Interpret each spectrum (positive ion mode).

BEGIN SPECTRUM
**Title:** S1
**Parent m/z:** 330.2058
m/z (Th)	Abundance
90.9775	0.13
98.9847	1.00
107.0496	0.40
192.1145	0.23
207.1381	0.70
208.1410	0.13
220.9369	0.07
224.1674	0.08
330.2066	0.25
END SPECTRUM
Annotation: Ion formula probably C20H28NO3+. Estimated probability 0.67. Collision energy 35.
Assigned peaks: 107.0496 C7H7O+ | 192.1145 C12H16O2+• | 207.1381 C13H19O2+ | 330.2066 C20H28NO3+ (precursor)

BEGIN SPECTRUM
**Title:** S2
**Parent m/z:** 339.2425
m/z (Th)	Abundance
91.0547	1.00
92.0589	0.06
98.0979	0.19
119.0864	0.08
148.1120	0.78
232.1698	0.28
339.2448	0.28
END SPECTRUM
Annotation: Likely formula C22H30N2O ([M+H]+, ion C22H31N2O+). Estimated probability 0.80. Collision energy 35.
Assigned peaks: 91.0547 C7H7+ | 119.0864 C9H11+ | 148.1120 C10H14N+ | 232.1698 C15H22NO+ | 339.2448 C22H31N2O+ (precursor)

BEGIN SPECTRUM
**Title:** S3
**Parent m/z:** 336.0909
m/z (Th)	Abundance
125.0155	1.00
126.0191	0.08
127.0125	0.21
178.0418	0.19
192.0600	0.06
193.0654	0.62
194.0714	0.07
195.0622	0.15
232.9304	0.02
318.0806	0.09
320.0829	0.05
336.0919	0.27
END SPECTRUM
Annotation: Formula candidates: C15H16FN3O3P+ (score 0.41, explains 68%). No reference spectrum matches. Collision energy 35.
